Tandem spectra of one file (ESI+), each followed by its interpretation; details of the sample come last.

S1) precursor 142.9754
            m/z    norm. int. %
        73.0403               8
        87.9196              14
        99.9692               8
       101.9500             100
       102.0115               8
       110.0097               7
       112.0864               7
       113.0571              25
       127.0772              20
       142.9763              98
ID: Formula: undetermined. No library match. Retention 10.1 min.

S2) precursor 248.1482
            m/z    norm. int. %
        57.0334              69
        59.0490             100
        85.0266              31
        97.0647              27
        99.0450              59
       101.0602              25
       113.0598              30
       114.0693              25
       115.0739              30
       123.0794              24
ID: Tentative composition C11H22NO5+. This spectrum alone may not be enough to confirm it. Retention 10.1 min.

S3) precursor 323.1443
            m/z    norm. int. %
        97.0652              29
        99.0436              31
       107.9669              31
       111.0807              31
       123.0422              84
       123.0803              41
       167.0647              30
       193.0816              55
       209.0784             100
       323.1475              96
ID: Fragments with one fitting formula: 111.0807 C7H11O+, 97.0652 C6H9O+. Formula: undetermined. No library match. Retention 10.2 min.

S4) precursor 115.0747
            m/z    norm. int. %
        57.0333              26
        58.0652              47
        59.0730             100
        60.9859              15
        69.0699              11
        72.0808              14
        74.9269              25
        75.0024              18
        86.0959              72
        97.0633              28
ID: Neutral losses: H2O to 97.0633, CH2O2 to 69.0699. Fragments with one fitting formula: 69.0699 C5H9+, 58.0652 C3H8N+, 57.0333 C3H5O+. Formula: undetermined. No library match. Retention 10.2 min.

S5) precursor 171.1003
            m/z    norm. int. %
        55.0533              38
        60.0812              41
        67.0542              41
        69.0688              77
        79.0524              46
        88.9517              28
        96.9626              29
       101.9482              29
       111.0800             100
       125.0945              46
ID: Neutral losses: CH2O2 to 125.0945. Fragments with one fitting formula: 69.0688 C5H9+, 67.0542 C5H7+, 60.0812 C3H10N+, 55.0533 C4H7+. Formula: undetermined. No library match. Retention 10.2 min.

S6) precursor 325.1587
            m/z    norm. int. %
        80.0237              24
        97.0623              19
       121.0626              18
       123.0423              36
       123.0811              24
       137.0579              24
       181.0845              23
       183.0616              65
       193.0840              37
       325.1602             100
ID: Fragments with one fitting formula: 123.0811 C8H11O+, 80.0237 C3H2N3+. Formula: undetermined. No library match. Retention 10.3 min.

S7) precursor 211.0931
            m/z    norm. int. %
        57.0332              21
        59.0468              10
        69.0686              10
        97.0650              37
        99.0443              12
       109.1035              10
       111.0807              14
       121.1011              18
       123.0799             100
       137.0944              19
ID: Tentative composition C9H16NaO4+. This spectrum alone may not be enough to confirm it. Retention 10.3 min.
Candidates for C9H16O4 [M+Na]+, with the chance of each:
Azelaic acid, O=C(O)CCCCCCCC(=O)O, p=0.15
something else, p=0.85
Annotated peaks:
57.0332 C3H5O+
97.0650 C6H9O+
99.0443 C5H7O2+
111.0807 C7H11O+
123.0799 C8H11O+ loss of CH5NaO3

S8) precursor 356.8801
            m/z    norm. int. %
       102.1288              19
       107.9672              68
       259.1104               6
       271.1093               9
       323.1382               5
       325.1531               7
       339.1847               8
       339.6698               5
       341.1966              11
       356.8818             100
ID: Formula: undetermined. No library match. Retention 10.3 min.

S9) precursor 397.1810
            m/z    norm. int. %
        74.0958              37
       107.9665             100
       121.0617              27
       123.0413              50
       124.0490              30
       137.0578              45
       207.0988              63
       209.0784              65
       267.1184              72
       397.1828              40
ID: Fragments with one fitting formula: 74.0958 C4H12N+. Formula: undetermined. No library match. Retention 10.5 min.

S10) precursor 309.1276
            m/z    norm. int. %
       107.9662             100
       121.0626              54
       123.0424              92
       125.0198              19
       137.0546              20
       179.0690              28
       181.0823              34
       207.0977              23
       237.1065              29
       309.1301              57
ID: Formula: undetermined. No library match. Retention 10.5 min.

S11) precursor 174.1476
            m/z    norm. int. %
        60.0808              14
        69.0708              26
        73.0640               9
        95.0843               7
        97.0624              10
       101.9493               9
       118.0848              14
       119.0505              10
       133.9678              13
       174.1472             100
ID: Neutral losses: C4H8 to 118.0848. Fragments with one fitting formula: 60.0808 C3H10N+. Formula: undetermined. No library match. Retention 10.7 min.

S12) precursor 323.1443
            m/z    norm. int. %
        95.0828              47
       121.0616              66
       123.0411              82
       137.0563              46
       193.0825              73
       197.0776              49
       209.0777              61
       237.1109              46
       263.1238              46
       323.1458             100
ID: Formula: undetermined. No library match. Retention 10.8 min.

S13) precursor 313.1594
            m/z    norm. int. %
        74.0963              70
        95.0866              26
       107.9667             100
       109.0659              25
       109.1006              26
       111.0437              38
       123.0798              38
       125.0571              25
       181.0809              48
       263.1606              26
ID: Fragments with one fitting formula: 109.1006 C8H13+, 74.0963 C4H12N+. Formula: undetermined. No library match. Retention 11.0 min.

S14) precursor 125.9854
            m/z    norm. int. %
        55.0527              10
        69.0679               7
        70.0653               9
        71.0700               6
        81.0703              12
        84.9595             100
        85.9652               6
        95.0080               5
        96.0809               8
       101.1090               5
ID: Formula: undetermined. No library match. Retention 11.0 min.

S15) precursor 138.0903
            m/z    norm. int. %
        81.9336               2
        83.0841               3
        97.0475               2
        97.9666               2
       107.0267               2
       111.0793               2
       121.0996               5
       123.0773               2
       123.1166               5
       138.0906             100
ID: Neutral losses: HCN to 111.0793. Formula: undetermined. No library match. Retention 11.0 min.

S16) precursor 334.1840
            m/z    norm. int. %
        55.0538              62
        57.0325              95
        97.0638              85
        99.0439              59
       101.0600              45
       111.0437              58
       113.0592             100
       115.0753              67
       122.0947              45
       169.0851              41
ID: Fragments with one fitting formula: 101.0600 C5H9O2+, 57.0325 C3H5O+, 55.0538 C4H7+. Formula: undetermined. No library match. Retention 11.1 min.

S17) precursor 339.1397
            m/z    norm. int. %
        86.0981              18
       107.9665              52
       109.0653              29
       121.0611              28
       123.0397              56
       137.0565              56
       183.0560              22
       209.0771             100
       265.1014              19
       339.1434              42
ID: Fragments with one fitting formula: 109.0653 C7H9O+. Formula: undetermined. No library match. Retention 11.1 min.

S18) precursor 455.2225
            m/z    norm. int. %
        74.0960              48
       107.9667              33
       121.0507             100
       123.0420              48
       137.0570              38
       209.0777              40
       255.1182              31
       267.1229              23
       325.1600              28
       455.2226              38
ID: Fragments with one fitting formula: 74.0960 C4H12N+. Formula: undetermined. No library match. Retention 11.2 min.

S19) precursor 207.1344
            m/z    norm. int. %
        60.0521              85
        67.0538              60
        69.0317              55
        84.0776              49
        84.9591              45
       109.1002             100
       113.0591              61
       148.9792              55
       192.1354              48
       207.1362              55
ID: Fragments with one fitting formula: 109.1002 C8H13+, 67.0538 C5H7+. Formula: undetermined. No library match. Retention 11.4 min.

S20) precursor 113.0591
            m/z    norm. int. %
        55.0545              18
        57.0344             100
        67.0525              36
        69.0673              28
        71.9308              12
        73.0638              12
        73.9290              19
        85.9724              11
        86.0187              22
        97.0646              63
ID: Possibly a dimer of the ion at 57.0344. Neutral losses: CH2O2 to 67.0525. Fragments with one fitting formula: 57.0344 C3H5O+, 55.0545 C4H7+. Formula: undetermined. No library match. Retention 11.5 min.

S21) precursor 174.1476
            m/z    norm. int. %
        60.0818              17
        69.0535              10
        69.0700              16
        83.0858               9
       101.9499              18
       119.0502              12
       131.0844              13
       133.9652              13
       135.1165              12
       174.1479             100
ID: Fragments with one fitting formula: 83.0858 C6H11+, 69.0700 C5H9+. Formula: undetermined. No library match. Retention 11.5 min.

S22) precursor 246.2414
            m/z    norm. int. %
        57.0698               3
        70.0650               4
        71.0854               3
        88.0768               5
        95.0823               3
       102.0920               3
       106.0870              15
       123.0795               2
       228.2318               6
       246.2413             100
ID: Fragments with one fitting formula: 71.0854 C5H11+, 57.0698 C4H9+. Formula: undetermined. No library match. Retention 11.6 min.

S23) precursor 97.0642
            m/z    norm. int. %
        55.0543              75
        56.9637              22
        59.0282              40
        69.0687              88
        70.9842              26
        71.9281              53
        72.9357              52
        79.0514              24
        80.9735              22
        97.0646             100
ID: Neutral losses: CO to 69.0687, C2H2O to 55.0543. Fragments with one fitting formula: 69.0687 C5H9+, 55.0543 C4H7+. Formula: undetermined. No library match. Retention 11.6 min.

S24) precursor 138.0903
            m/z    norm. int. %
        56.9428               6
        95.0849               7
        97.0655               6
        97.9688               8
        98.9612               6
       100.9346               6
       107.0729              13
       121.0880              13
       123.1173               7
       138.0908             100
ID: Neutral losses: HNCO to 95.0849. Fragments with one fitting formula: 97.0655 C6H9O+, 95.0849 C7H11+. Formula: undetermined. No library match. Retention 11.7 min.

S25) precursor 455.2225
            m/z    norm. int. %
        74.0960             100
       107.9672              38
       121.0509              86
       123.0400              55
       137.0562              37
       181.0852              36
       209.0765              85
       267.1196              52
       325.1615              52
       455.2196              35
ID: Fragments with one fitting formula: 74.0960 C4H12N+. Formula: undetermined. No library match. Retention 11.7 min.

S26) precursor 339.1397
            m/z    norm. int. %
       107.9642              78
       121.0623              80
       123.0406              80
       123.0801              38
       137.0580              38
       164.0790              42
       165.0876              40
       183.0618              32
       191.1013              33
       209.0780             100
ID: Formula: undetermined. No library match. Retention 11.8 min.

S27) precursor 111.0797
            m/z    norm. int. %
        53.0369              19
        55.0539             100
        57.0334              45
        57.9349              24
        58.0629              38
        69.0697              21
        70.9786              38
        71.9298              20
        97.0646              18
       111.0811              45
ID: Neutral losses: C2H2O to 69.0697. Fragments with one fitting formula: 69.0697 C5H9+, 57.0334 C3H5O+, 55.0539 C4H7+. Formula: undetermined. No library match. Retention 11.8 min.

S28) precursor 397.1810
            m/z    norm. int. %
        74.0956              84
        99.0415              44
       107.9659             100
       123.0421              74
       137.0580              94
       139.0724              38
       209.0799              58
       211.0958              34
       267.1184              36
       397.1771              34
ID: Fragments with one fitting formula: 74.0956 C4H12N+. Formula: undetermined. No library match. Retention 12.0 min.

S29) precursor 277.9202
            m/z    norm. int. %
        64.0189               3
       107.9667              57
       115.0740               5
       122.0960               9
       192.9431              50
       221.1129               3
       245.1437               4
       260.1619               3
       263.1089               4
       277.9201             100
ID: Fragments with one fitting formula: 64.0189 C4H2N+. Formula: undetermined. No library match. Retention 12.0 min.

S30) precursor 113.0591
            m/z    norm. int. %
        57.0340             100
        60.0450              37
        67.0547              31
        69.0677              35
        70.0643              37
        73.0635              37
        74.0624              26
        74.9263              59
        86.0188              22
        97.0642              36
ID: Possibly a dimer of the ion at 57.0340. Neutral losses: CO2 to 69.0677. Fragments with one fitting formula: 67.0547 C5H7+, 57.0340 C3H5O+. Formula: undetermined. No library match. Retention 12.1 min.

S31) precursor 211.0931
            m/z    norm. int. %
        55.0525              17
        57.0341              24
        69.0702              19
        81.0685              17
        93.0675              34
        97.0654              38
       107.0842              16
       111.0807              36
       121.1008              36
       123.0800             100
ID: Fragments with one fitting formula: 111.0807 C7H11O+, 97.0654 C6H9O+, 69.0702 C5H9+, 57.0341 C3H5O+. Formula: undetermined. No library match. Retention 12.1 min.

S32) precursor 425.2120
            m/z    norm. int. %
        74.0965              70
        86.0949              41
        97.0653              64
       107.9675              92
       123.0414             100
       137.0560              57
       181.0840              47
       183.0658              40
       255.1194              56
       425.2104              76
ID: Fragments with one fitting formula: 97.0653 C6H9O+, 74.0965 C4H12N+. Formula: undetermined. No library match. Retention 12.2 min.

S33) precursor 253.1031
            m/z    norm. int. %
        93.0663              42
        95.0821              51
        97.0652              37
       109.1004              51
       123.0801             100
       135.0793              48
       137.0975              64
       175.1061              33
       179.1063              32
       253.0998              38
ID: Fragments with one fitting formula: 109.1004 C8H13+, 97.0652 C6H9O+. Formula: undetermined. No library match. Retention 12.3 min.

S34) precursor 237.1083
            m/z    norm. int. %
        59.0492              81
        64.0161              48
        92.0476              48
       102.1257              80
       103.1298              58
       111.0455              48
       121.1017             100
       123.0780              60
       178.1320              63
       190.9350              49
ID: Fragments with one fitting formula: 121.1017 C9H13+, 59.0492 C3H7O+. Formula: undetermined. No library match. Retention 12.4 min.

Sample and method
Source given for the study: Homo sapiens
Mass spectrometer: 6545 Q-TOF LC/MS
Title: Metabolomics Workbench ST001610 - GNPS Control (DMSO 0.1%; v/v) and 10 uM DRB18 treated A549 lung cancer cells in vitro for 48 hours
